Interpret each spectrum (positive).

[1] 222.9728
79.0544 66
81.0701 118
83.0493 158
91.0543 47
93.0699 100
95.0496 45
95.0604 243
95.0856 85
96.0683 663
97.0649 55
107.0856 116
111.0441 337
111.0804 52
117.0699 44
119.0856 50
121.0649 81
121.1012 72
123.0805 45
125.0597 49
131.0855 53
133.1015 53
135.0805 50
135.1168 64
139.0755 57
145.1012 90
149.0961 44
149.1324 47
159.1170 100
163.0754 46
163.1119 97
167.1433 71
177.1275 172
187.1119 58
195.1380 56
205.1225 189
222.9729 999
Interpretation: Formula: undetermined. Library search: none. Eluted at 7.5 min.

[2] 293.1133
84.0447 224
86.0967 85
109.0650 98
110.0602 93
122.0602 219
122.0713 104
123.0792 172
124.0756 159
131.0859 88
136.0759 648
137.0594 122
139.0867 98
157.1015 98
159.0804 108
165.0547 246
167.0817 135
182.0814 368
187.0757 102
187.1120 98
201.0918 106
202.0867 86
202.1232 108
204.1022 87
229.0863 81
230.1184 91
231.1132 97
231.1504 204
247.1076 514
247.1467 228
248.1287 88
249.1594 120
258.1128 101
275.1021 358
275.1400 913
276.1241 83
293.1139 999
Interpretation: Tentative composition C14H17N2O5+. The call may need more than this one scan. (p = 0.63). Eluted at 3.6 min.
Annotated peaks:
- 293.1139 precursor
- 275.1021 C14H15N2O4+ loss of H2O
- 247.1076 C13H15N2O3+ loss of CH2O2
- 231.1132 C13H15N2O2+ loss of CH2O3
- 204.1022 C12H14NO2+ loss of C2H3NO3
- 202.1232 C13H16NO+ loss of CHNO4
- 202.0867 C12H12NO2+ loss of C2H5NO3
- 201.0918 C13H13O2+ loss of CH4N2O3
- 187.1120 C13H15O+ loss of CH2N2O4
- 187.0757 C12H11O2+ loss of C2H6N2O3
- 182.0814 C9H12NO3+ loss of C5H5NO2
- 167.0817 C8H11N2O2+ loss of C6H6O3
- 165.0547 C9H9O3+ loss of C5H8N2O2
- 159.0804 C11H11O+ loss of C3H6N2O4
- 157.1015 C12H13+ loss of C2H4N2O5
- 139.0867 C7H11N2O+ loss of C7H6O4
- 137.0594 C8H9O2+ loss of C6H8N2O3
- 136.0759 C8H10NO+ loss of C6H7NO4
- 131.0859 C10H11+ loss of C4H6N2O5
- 124.0756 C7H10NO+ loss of C7H7NO4
- 122.0602 C7H8NO+ loss of C7H9NO4
- 110.0602 C6H8NO+ loss of C8H9NO4
- 109.0650 C7H9O+ loss of C7H8N2O4
- 86.0967 C5H12N+
- 84.0447 C4H6NO+

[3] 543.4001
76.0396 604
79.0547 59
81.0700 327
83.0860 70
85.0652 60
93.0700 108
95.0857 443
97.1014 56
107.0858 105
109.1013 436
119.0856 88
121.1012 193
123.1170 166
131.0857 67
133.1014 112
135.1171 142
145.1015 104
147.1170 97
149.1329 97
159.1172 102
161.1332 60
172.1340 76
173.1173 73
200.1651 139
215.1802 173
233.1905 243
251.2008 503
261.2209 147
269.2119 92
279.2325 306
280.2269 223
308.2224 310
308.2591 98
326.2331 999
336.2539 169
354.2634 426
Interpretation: Fragments with one fitting formula: 173.1173 C9H17O3+, 159.1172 C12H15+, 149.1329 C11H17+, 147.1170 C11H15+, 145.1015 C11H13+, 135.1171 C10H15+, 133.1014 C10H13+, 131.0857 C10H11+, 123.1170 C9H15+, 121.1012 C9H13+, 119.0856 C9H11+, 109.1013 C8H13+, 107.0858 C8H11+, 97.1014 C7H13+, 95.0857 C7H11+, 93.0700 C7H9+, 85.0652 C5H9O+, 83.0860 C6H11+, 81.0700 C6H9+, 79.0547 C6H7+, 76.0396 C2H6NO2+. Formula candidates: C29H55N2O7+ 0.33. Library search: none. Eluted at 9.8 min.

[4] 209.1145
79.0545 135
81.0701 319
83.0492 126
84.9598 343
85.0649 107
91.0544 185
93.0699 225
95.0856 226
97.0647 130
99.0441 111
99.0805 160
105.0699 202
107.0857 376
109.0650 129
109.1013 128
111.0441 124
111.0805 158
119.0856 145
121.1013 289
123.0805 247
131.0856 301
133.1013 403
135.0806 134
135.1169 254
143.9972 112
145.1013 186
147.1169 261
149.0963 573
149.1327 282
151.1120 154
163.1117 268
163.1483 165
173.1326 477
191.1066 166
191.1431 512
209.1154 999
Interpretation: Ion C10H18NaO3+, likely [M+Na]+ of C10H18O3; structure open. (p = 0.73). Eluted at 8.5 min.
Annotated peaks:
- 209.1154 precursor
- 151.1120 C10H15O+ loss of H3NaO2
- 149.0963 C10H13O+ loss of H5NaO2
- 135.1169 C10H15+ loss of H3NaO3
- 135.0806 C9H11O+ loss of CH7NaO2
- 133.1013 C10H13+ loss of H5NaO3
- 131.0856 C10H11+ loss of H7NaO3
- 123.0805 C8H11O+ loss of C2H7NaO2
- 121.1013 C9H13+ loss of CH5NaO3
- 119.0856 C9H11+ loss of CH7NaO3
- 111.0805 C7H11O+ loss of C3H7NaO2
- 111.0441 C6H7O2+ loss of C4H11NaO
- 109.1013 C8H13+ loss of C2H5NaO3
- 109.0650 C7H9O+ loss of C3H9NaO2
- 107.0857 C8H11+ loss of C2H7NaO3
- 105.0699 C8H9+ loss of C2H9NaO3
- 99.0805 C6H11O+ loss of C4H7NaO2
- 99.0441 C5H7O2+ loss of C5H11NaO
- 97.0647 C6H9O+ loss of C4H9NaO2
- 95.0856 C7H11+ loss of C3H7NaO3
- 93.0699 C7H9+ loss of C3H9NaO3
- 91.0544 C7H7+ loss of C3H11NaO3
- 85.0649 C5H9O+ loss of C5H9NaO2
- 83.0492 C5H7O+ loss of C5H11NaO2
- 81.0701 C6H9+ loss of C4H9NaO3
- 79.0545 C6H7+ loss of C4H11NaO3

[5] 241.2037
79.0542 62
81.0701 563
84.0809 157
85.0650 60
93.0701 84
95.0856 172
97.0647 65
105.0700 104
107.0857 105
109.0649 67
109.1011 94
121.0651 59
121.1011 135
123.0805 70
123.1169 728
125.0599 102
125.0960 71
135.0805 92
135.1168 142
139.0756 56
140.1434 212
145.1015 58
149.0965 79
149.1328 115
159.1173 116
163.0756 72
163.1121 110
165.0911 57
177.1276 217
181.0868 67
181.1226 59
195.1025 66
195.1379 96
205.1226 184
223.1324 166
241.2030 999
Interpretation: Fragments with one fitting formula: 140.1434 C9H18N+, 84.0809 C5H10N+. Often a marker: 84.0809 (lysine or pipecolate immonium); isomers are possible. Formula: undetermined. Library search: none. Eluted at 6.8 min.

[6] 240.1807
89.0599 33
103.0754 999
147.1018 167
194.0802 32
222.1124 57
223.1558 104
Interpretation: [M+NH4]+ of C10H22O5; best candidate, uncertain: Tetraglyme, COCCOCCOCCOCCOC. The call may need more than this one scan. (p = 0.51). Eluted at 4.6 min.
Chance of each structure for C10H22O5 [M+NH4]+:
- Tetraglyme, COCCOCCOCCOCCOC 51%
- something else 49%
Annotated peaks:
- 147.1018 C7H15O3+ loss of C3H11NO2
- 103.0754 C5H11O2+ loss of C5H15NO3

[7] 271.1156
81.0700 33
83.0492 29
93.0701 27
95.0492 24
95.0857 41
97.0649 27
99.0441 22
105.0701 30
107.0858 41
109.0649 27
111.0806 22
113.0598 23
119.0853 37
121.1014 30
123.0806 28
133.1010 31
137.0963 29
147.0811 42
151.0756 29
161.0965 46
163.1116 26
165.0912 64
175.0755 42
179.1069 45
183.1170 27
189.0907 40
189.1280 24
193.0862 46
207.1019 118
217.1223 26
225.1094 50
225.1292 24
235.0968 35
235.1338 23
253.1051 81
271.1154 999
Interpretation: Tentative composition C11H20NaO6+. This ion alone may not settle the call. (p = 0.79). Eluted at 5.8 min.
Annotated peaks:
- 271.1154 precursor
- 253.1051 C11H18NaO5+ loss of H2O
- 225.1094 C10H18NaO4+ loss of CH2O2
- 193.0862 C11H13O3+ loss of H7NaO3
- 179.1069 C11H15O2+ loss of H5NaO4
- 175.0755 C11H11O2+ loss of H9NaO4
- 165.0912 C10H13O2+ loss of CH7NaO4
- 151.0756 C9H11O2+ loss of C2H9NaO4
- 147.0811 C10H11O+ loss of CH9NaO5
- 137.0963 C9H13O+ loss of C2H7NaO5
- 133.1010 C10H13+ loss of CH7NaO6
- 123.0806 C8H11O+ loss of C3H9NaO5
- 121.1014 C9H13+ loss of C2H7NaO6
- 119.0853 C9H11+ loss of C2H9NaO6
- 113.0598 C6H9O2+ loss of C5H11NaO4
- 111.0806 C7H11O+ loss of C4H9NaO5
- 109.0649 C7H9O+ loss of C4H11NaO5
- 107.0858 C8H11+ loss of C3H9NaO6
- 105.0701 C8H9+ loss of C3H11NaO6
- 99.0441 C5H7O2+ loss of C6H13NaO4
- 97.0649 C6H9O+ loss of C5H11NaO5
- 95.0857 C7H11+ loss of C4H9NaO6
- 95.0492 C6H7O+ loss of C5H13NaO5
- 93.0701 C7H9+ loss of C4H11NaO6
- 83.0492 C5H7O+ loss of C6H13NaO5
- 81.0700 C6H9+ loss of C5H11NaO6

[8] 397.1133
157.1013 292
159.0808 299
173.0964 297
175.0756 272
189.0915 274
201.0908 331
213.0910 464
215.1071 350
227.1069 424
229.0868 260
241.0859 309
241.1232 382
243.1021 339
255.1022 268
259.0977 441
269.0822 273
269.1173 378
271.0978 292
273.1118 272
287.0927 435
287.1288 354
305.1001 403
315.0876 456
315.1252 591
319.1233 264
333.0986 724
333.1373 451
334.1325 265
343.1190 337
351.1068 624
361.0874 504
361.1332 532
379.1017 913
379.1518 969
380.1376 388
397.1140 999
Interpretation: Ion C18H21O10+, likely [M+H]+ of C18H20O10; structure open. (p = 0.88). Eluted at 3.8 min.
Annotated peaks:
- 397.1140 precursor
- 379.1017 C18H19O9+ loss of H2O
- 351.1068 C17H19O8+ loss of CH2O2
- 315.0876 C17H15O6+ loss of CH6O4
- 273.1118 C16H17O4+ loss of C2H4O6
- 259.0977 C15H15O4+ loss of C3H6O6
- 255.1022 C16H15O3+ loss of C2H6O7
- 243.1021 C15H15O3+ loss of C3H6O7
- 241.1232 C16H17O2+ loss of C2H4O8
- 241.0859 C15H13O3+ loss of C3H8O7
- 229.0868 C14H13O3+ loss of C4H8O7
- 227.1069 C15H15O2+ loss of C3H6O8
- 215.1071 C14H15O2+ loss of C4H6O8
- 213.0910 C14H13O2+ loss of C4H8O8
- 201.0908 C13H13O2+ loss of C5H8O8
- 189.0915 C12H13O2+
- 175.0756 C11H11O2+
- 173.0964 C12H13O+
- 159.0808 C11H11O+
- 157.1013 C12H13+

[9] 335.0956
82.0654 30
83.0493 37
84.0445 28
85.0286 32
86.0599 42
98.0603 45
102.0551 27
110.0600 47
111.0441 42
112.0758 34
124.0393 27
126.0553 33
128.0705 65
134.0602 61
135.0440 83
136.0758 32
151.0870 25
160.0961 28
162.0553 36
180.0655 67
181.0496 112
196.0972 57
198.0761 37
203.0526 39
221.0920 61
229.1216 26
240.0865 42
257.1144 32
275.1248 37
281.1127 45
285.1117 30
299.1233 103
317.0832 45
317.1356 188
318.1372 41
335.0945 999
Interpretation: Reads as calcium adduct ion (CaC11H23N2O5S+). (p = 0.50). Eluted at 1.1 min.

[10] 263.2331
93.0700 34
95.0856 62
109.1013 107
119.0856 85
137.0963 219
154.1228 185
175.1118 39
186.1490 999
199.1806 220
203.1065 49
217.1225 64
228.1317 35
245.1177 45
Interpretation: Formula candidates: C13H31N2O3+ 0.22. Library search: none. Eluted at 6.8 min.

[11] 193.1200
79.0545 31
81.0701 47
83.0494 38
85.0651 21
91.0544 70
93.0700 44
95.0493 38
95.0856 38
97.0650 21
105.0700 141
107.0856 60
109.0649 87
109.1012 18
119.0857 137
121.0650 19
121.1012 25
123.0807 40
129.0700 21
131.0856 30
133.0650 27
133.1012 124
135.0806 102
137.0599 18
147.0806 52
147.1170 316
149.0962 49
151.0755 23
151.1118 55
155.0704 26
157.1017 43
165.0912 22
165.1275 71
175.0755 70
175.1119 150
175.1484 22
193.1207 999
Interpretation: Ion C10H18NaO2+, likely [M+Na]+ of C10H18O2; structure open. This ion alone may not settle the call. (p = 0.92). Eluted at 7.6 min.
Annotated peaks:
- 193.1207 precursor
- 151.1118 C10H15O+ loss of H3NaO
- 133.1012 C10H13+ loss of H5NaO2
- 123.0807 C8H11O+ loss of C2H7NaO
- 121.1012 C9H13+ loss of CH5NaO2
- 119.0857 C9H11+ loss of CH7NaO2
- 109.1012 C8H13+ loss of C2H5NaO2
- 109.0649 C7H9O+ loss of C3H9NaO
- 107.0856 C8H11+ loss of C2H7NaO2
- 105.0700 C8H9+ loss of C2H9NaO2
- 97.0650 C6H9O+ loss of C4H9NaO
- 95.0856 C7H11+ loss of C3H7NaO2
- 95.0493 C6H7O+ loss of C4H11NaO
- 93.0700 C7H9+ loss of C3H9NaO2
- 91.0544 C7H7+ loss of C3H11NaO2
- 85.0651 C5H9O+ loss of C5H9NaO
- 83.0494 C5H7O+ loss of C5H11NaO
- 81.0701 C6H9+ loss of C4H9NaO2
- 79.0545 C6H7+ loss of C4H11NaO2

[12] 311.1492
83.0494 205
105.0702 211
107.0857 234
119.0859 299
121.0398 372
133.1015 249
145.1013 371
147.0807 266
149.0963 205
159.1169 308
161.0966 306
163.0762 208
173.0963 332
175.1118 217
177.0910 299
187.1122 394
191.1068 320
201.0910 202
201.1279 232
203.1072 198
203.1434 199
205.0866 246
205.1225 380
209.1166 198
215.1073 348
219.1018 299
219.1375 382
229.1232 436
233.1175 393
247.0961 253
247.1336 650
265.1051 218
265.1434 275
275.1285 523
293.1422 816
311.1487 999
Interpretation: Ion C16H23O6+, likely [M+H]+ of C16H22O6; structure open. (p = 0.93). Eluted at 6.1 min.
Annotated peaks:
- 311.1487 precursor
- 275.1285 C16H19O4+ loss of 2 H2O
- 265.1434 C15H21O4+ loss of CH2O2
- 247.1336 C15H19O3+ loss of CH2O2 + H2O
- 247.0961 C14H15O4+ loss of C2H8O2
- 233.1175 C14H17O3+ loss of C2H6O3
- 229.1232 C15H17O2+ loss of CH6O4
- 219.1375 C14H19O2+ loss of C2H4O4
- 219.1018 C13H15O3+ loss of C3H8O3
- 215.1073 C14H15O2+ loss of C2H8O4
- 209.1166 C12H17O3+ loss of C4H6O3
- 205.1225 C13H17O2+ loss of C3H6O4
- 205.0866 C12H13O3+ loss of C4H10O3
- 203.1434 C14H19O+ loss of C2H4O5
- 203.1072 C13H15O2+ loss of C3H8O4
- 201.1279 C14H17O+ loss of C2H6O5
- 201.0910 C13H13O2+ loss of C3H10O4
- 191.1068 C12H15O2+ loss of C4H8O4
- 187.1122 C13H15O+ loss of C3H8O5
- 177.0910 C11H13O2+ loss of C5H10O4
- 175.1118 C12H15O+ loss of C4H8O5
- 173.0963 C12H13O+ loss of C4H10O5
- 163.0762 C10H11O2+ loss of C6H12O4
- 161.0966 C11H13O+ loss of C5H10O5
- 159.1169 C12H15+ loss of C4H8O6
- 149.0963 C10H13O+ loss of C6H10O5
- 147.0807 C10H11O+ loss of C6H12O5
- 145.1013 C11H13+ loss of C5H10O6
- 133.1015 C10H13+ loss of C6H10O6
- 119.0859 C9H11+ loss of C7H12O6
- 107.0857 C8H11+
- 105.0702 C8H9+
- 83.0494 C5H7O+

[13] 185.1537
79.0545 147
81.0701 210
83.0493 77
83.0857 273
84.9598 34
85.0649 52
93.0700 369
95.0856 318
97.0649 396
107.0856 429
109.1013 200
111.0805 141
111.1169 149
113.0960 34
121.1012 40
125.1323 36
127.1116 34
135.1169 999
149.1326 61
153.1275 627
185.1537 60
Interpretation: Ion C11H21O2+, likely [M+H]+ of C11H20O2; structure open. (p = 0.93). Eluted at 9.7 min.
Annotated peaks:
- 185.1537 precursor
- 153.1275 C10H17O+ loss of CH4O
- 149.1326 C11H17+ loss of 2 H2O
- 135.1169 C10H15+ loss of CH6O2
- 121.1012 C9H13+ loss of C2H8O2
- 111.1169 C8H15+ loss of C3H6O2
- 111.0805 C7H11O+ loss of C4H10O
- 109.1013 C8H13+ loss of C3H8O2
- 107.0856 C8H11+ loss of C3H10O2
- 97.0649 C6H9O+ loss of C5H12O
- 95.0856 C7H11+ loss of C4H10O2
- 93.0700 C7H9+ loss of C4H12O2
- 85.0649 C5H9O+ loss of C6H12O
- 83.0857 C6H11+ loss of C5H10O2
- 83.0493 C5H7O+ loss of C6H14O
- 81.0701 C6H9+ loss of C5H12O2
- 79.0545 C6H7+ loss of C5H14O2

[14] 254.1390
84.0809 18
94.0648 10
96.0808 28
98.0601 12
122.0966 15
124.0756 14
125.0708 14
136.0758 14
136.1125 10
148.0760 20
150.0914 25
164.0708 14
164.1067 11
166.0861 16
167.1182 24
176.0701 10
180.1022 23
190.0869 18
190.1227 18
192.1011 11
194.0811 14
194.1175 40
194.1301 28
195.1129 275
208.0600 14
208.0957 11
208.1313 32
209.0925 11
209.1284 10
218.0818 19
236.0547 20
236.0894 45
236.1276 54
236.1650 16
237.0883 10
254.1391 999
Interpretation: The ion is C13H20NO4+. This ion alone may not settle the call. Eluted at 1.7 min.

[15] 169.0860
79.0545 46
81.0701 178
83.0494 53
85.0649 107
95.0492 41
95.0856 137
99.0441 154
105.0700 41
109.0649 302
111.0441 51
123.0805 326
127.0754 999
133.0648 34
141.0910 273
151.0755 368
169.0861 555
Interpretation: The ion is C9H13O3+. This scan alone may not settle the call. (p = 0.98). Eluted at 4.1 min.
Chance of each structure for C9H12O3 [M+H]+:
- 3-methyl-2-(3-oxobutyl)-2H-furan-5-one, CC(=O)CCC1OC(=O)C=C1C 17%
- Epoxyoxophorone, CC1(C)CC(=O)C2OC2(C)C1=O 4%
- 2-(3-oxobutyl)cyclopentane-1,3-dione, CC(=O)CCC1C(=O)CCC1=O 3%
- something else 76%
Annotated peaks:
- 169.0861 precursor
- 151.0755 C9H11O2+ loss of H2O
- 141.0910 C8H13O2+ loss of CO
- 127.0754 C7H11O2+ loss of C2H2O
- 123.0805 C8H11O+ loss of CH2O2
- 111.0441 C6H7O2+ loss of C3H6O
- 109.0649 C7H9O+ loss of C2H4O2
- 105.0700 C8H9+ loss of CH2O2 + H2O
- 99.0441 C5H7O2+ loss of C4H6O
- 95.0856 C7H11+ loss of C2H2O3
- 95.0492 C6H7O+ loss of C3H6O2
- 85.0649 C5H9O+ loss of C4H4O2
- 83.0494 C5H7O+ loss of C4H6O2
- 81.0701 C6H9+ loss of C3H4O3
- 79.0545 C6H7+ loss of C3H6O3

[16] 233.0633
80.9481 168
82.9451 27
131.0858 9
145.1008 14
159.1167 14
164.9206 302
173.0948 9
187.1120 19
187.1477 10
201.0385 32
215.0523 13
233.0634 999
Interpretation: Tentative composition C7H14NaO7+. This scan alone may not settle the call. Eluted at 1.0 min.

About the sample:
Source given for the study: environmental samples
Instrument: Q Exactive
Preparation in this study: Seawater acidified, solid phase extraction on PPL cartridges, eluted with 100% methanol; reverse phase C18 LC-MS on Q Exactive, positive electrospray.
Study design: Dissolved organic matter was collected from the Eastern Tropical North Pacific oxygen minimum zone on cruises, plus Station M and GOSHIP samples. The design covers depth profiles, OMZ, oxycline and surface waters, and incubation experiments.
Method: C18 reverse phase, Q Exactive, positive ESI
Extract: solid phase extraction (PPL), methanol
Material: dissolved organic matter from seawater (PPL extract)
Study: Lab ETNP 2017 and 2018
MassIVE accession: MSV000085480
